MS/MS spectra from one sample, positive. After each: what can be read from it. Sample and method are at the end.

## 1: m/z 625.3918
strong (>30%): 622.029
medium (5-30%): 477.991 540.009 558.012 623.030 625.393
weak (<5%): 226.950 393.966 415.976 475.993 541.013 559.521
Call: Best ion formula, uncertain: C32H58NaO10+. Another ion of the same compound would help confirm this. Some main peaks are unassigned, so the spectrum may be mixed. Observed at 11.3 min.

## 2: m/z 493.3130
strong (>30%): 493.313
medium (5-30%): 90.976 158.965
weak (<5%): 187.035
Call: Best ion formula, uncertain: C26H46NaO7+. Another ion of the same compound would help confirm this. Observed at 11.5 min.

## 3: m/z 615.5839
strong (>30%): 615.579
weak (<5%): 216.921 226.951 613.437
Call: Likely inorganic or metal-containing ion. Observed at 11.6 min.

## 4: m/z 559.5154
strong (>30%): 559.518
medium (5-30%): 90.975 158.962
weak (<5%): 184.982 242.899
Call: Likely inorganic or metal-containing ion. Observed at 11.9 min.

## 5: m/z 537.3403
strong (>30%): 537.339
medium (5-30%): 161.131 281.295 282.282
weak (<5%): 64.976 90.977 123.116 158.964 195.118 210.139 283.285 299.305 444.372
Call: Best ion formula, uncertain: C30H49O8+. This scan alone may not settle the call. Observed at 11.9 min.

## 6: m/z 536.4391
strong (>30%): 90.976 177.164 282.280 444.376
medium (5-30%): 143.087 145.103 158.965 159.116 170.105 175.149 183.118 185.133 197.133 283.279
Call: By mass alone: 159.116 C12H15+. Observed at 11.9 min.

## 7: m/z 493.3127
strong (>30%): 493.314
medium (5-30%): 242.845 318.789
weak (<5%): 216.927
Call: Best ion formula, uncertain: C26H46NaO7+. Another ion of the same compound would help confirm this. Observed at 12.1 min.

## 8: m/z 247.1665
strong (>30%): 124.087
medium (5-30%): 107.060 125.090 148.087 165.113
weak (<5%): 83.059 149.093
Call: Best ion formula, uncertain: C12H19N6+. Observed at 12.1 min.
Peak assignments: 107.060 C6H7N2+ (loss of C6H12N4); 124.087 C6H10N3+ (loss of C6H9N3); 148.087 C8H10N3+ (loss of C4H9N3); 165.113 C8H13N4+ (loss of C4H6N2)

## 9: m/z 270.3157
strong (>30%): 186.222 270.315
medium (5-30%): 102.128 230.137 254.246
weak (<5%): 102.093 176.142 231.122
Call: Ion formula C18H40N+; adduct and structure open. This scan alone may not settle the call. Observed at 12.1 min.
Peak assignments: 102.128 C6H16N+ (loss of C12H24); 186.222 C12H28N+ (loss of C6H12); 270.315 C18H40N+ precursor

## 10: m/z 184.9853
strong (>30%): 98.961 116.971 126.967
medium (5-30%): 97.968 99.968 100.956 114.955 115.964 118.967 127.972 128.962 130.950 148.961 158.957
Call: Likely inorganic or metal-containing ion. Observed at 12.2 min.

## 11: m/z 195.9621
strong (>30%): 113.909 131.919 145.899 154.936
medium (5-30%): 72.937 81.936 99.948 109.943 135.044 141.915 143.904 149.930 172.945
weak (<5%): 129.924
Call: Likely inorganic or metal-containing ion. Observed at 12.3 min.

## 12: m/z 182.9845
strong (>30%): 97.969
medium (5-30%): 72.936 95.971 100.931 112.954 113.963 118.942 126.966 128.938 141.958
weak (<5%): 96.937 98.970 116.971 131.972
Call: Likely inorganic or metal-containing ion. Observed at 12.3 min.

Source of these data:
Sample origin: Homo sapiens
Mass spectrometer: maXis
Preparation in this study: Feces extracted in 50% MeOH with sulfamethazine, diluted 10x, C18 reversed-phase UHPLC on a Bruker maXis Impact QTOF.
Sample: method: C18 RP-UHPLC, Bruker maXis Impact; clinical group: HIV infection with opioid and methamphetamine addiction; extract: 50% methanol; treatment: with buffer; material: feces
Study: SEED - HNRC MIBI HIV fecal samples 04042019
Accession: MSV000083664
